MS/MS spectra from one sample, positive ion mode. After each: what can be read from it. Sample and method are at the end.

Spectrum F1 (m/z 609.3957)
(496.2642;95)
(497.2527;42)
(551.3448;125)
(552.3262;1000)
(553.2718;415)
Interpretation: Tentative composition C38H56O4P+. The selected precursor is its M+2 isotope peak. tR 21.0 min.

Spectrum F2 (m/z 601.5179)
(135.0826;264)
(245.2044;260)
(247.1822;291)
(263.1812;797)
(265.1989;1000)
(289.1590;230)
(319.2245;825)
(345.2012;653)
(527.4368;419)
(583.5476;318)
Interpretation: Tentative composition C39H69O4+. Much of the strong signal is not assigned to this ion. tR 15.5 min.

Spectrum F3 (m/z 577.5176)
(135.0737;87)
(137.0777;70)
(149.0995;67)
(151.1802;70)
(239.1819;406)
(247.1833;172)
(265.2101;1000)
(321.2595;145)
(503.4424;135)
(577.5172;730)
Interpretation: Tentative composition C37H69O4+. A better scan would help confirm this. Much of the strong signal is not assigned to this ion. tR 16.6 min.

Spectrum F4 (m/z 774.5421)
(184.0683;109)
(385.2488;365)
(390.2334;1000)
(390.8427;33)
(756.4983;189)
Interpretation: Tentative composition C45H77NO7P+. A better scan would help confirm this. tR 19.6 min.
Peak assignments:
m/z 385.2488 C21H38O4P+

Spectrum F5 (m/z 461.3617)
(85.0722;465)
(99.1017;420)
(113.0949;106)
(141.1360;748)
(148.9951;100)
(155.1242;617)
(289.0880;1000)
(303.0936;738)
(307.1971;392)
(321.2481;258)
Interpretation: Composition C29H49O4+; not identified further. A better scan would help confirm this. Much of the strong signal is not assigned to this ion. tR 16.3 min.

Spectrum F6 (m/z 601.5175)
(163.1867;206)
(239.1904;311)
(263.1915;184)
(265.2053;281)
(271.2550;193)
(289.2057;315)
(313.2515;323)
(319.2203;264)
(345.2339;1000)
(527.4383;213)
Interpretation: Composition C39H69O4+; not identified further. A better scan would help confirm this. Much of the strong signal is not assigned to this ion. tR 15.7 min.

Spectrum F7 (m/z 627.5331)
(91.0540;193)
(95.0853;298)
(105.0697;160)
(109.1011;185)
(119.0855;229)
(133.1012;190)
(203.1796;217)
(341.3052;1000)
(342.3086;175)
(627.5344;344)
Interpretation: Tentative composition C41H71O4+. tR 16.7 min.
Peak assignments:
m/z 91.0540 C7H7+
m/z 95.0853 C7H11+
m/z 105.0697 C8H9+
m/z 109.1011 C8H13+
m/z 119.0855 C9H11+
m/z 133.1012 C10H13+
m/z 203.1796 C15H23+
m/z 341.3052 C21H41O3+
m/z 627.5344 precursor

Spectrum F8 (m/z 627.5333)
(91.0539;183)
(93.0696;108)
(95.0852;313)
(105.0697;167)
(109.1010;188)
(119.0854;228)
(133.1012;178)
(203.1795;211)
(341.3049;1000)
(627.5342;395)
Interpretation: Tentative composition C41H71O4+. tR 17.0 min.
Peak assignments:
m/z 91.0539 C7H7+
m/z 93.0696 C7H9+
m/z 95.0852 C7H11+
m/z 105.0697 C8H9+
m/z 109.1010 C8H13+
m/z 119.0854 C9H11+
m/z 133.1012 C10H13+
m/z 203.1795 C15H23+
m/z 341.3049 C21H41O3+
m/z 627.5342 precursor

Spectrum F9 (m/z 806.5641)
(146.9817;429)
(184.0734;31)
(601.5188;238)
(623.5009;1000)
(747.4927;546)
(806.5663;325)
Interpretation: Probably PC 36:3, C44H82NO8P, as [M+Na]+. tR 19.3 min.
Peak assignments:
m/z 146.9817 C2H5NaO4P+
m/z 747.4927 C41H73NaO8P+ (C3H9N lost)
m/z 806.5663 precursor

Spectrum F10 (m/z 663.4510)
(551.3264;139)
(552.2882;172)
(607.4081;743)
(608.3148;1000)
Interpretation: Composition C42H64O4P+; not identified further. A better scan would help confirm this. Much of the strong signal is not assigned to this ion. tR 21.0 min.

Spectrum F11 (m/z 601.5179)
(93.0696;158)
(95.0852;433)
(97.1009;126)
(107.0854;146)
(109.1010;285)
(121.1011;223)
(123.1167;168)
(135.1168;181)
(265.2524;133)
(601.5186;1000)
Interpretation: Likely formula C39H70O5 ([M+H-H2O]+, ion C39H69O4+). tR 15.5 min.
Peak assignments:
m/z 93.0696 C7H9+
m/z 95.0852 C7H11+
m/z 97.1009 C7H13+
m/z 107.0854 C8H11+
m/z 109.1010 C8H13+
m/z 121.1011 C9H13+
m/z 123.1167 C9H15+
m/z 135.1168 C10H15+
m/z 265.2524 C18H33O+
m/z 601.5186 precursor

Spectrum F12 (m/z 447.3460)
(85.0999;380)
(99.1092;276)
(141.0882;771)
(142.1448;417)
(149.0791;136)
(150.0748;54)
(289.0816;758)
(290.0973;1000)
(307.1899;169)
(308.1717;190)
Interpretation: Tentative composition C28H47O4+. A better scan would help confirm this. Much of the strong signal is not assigned to this ion. tR 15.9 min.

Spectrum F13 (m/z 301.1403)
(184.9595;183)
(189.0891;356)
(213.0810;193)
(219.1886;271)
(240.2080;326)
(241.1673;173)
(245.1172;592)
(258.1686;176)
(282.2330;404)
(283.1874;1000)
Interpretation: Tentative composition C16H22NaO4+. tR 15.4 min.

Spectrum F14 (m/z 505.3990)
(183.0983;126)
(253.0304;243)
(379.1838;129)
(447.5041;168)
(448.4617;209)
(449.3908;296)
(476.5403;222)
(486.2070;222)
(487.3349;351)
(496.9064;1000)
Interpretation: Reads as siloxane background ion. A better scan would help confirm this. tR 15.3 min.

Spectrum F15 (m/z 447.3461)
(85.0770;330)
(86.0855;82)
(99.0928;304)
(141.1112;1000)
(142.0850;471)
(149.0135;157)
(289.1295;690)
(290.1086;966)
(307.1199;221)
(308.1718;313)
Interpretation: Tentative composition C28H47O4+. A better scan would help confirm this. Much of the strong signal is not assigned to this ion. tR 16.5 min.

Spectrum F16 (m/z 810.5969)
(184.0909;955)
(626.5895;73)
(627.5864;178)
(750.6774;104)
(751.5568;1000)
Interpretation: Tentative composition C46H85NO8P+. tR 20.6 min.

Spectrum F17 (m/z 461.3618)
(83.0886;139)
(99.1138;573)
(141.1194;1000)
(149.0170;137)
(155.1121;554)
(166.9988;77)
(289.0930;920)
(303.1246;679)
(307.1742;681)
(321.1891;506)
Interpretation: Composition C29H49O4+; not identified further. A better scan would help confirm this. Much of the strong signal is not assigned to this ion. tR 15.9 min.

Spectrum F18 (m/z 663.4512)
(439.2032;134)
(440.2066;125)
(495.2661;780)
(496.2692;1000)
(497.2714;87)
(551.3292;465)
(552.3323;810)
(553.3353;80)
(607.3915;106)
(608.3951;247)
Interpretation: [M+H]+ of C42H63O4P, probably Tris(2,4-di-tert-butylphenyl)phosphate, CC(C)(C)c1ccc(OP(=O)(Oc2ccc(C(C)(C)C)cc2C(C)(C)C)Oc2ccc(C(C)(C)C)cc2C(C)(C)C)c(C(C)(C)C)c1. tR 20.8 min.

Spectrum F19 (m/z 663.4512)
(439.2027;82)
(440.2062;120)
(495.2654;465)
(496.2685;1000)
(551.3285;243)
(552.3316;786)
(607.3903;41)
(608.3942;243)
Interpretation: [M+H]+ of C42H63O4P, probably Tris(2,4-di-tert-butylphenyl)phosphate, CC(C)(C)c1ccc(OP(=O)(Oc2ccc(C(C)(C)C)cc2C(C)(C)C)Oc2ccc(C(C)(C)C)cc2C(C)(C)C)c(C(C)(C)C)c1. tR 21.2 min.

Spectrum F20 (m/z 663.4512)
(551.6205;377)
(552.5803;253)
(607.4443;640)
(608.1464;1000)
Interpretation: Composition C42H64O4P+; not identified further. A better scan would help confirm this. Much of the strong signal is not assigned to this ion. tR 20.9 min.

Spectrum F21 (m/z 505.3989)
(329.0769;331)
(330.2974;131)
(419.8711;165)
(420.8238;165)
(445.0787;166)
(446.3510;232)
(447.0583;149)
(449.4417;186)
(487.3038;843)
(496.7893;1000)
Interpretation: Reads as siloxane background ion. A better scan would help confirm this. tR 15.5 min.

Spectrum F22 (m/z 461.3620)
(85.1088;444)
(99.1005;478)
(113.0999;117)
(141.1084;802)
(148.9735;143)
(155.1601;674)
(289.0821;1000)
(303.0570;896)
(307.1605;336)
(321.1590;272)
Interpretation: Composition C29H49O4+; not identified further. A better scan would help confirm this. Much of the strong signal is not assigned to this ion. tR 16.5 min.

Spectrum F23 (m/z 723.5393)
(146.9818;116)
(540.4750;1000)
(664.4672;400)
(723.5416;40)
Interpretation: Tentatively the lipid SM 34:2;O2 (C39H77N2O6P, [M+Na]+). tR 16.2 min.
Peak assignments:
m/z 146.9818 C2H5NaO4P+
m/z 664.4672 C36H68NNaO6P+ (C3H9N lost)
m/z 723.5416 precursor

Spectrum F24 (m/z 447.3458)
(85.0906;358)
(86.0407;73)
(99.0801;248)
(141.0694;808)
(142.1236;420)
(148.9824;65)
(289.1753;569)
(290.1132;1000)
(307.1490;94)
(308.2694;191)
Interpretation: Tentative composition C28H47O4+. Much of the strong signal is not assigned to this ion. tR 15.5 min.

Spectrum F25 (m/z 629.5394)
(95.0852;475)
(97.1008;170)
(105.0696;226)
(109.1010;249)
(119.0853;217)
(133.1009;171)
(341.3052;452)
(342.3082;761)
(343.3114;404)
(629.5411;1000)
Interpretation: Tentative composition C41H71O4+. Likely class: Glycerolipids. The selected precursor is its M+2 isotope peak. tR 17.0 min.

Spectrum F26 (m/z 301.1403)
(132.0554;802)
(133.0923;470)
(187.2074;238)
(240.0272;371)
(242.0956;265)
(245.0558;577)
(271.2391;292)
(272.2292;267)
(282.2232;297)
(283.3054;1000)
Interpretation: Tentative composition C16H22NaO4+. A better scan would help confirm this. tR 17.8 min.

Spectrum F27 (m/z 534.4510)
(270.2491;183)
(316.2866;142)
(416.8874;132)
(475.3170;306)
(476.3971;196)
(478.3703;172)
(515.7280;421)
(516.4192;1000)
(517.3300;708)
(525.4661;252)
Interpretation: Tentative composition C33H60NO4+. A better scan would help confirm this. Much of the strong signal is not assigned to this ion. tR 15.3 min.

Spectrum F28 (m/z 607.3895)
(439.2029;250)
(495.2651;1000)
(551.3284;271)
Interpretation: Likely formula C38H55O4P ([M+H]+, ion C38H56O4P+). tR 20.9 min.
Structure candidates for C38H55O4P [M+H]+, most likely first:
CC(C)(C)c1ccc(OP(=O)(Oc2ccc(C(C)(C)C)cc2C(C)(C)C)Oc2ccc(C(C)(C)C)cc2C(C)(C)C)cc1 (in silico): 16%
(2-tert-butylphenyl) bis(2,4-ditert-butylphenyl) phosphate, CC(C)(C)c1ccc(OP(=O)(Oc2ccccc2C(C)(C)C)Oc2ccc(C(C)(C)C)cc2C(C)(C)C)c(C(C)(C)C)c1: 4%
other: 80%
Peak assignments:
m/z 439.2029 C26H32O4P+
m/z 495.2651 C30H40O4P+
m/z 551.3284 C34H48O4P+ (C4H8 lost)

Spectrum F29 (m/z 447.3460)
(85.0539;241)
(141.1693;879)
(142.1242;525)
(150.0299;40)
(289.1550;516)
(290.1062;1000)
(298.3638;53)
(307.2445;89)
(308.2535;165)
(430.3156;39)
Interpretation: Tentative composition C28H47O4+. A better scan would help confirm this. Much of the strong signal is not assigned to this ion. tR 15.3 min.

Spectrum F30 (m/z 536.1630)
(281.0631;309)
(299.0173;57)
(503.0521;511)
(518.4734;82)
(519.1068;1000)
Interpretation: Reads as siloxane background ion. A better scan would help confirm this. tR 18.5 min.

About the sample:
Organism: Homo sapiens
Preparation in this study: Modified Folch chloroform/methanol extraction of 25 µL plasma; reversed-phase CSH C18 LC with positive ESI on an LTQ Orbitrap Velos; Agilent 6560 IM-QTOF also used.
Method: LC-MS positive mode, Orbitrap Velos, CSH column
Material: plasma
Extract: modified Folch chloroform/methanol
Title: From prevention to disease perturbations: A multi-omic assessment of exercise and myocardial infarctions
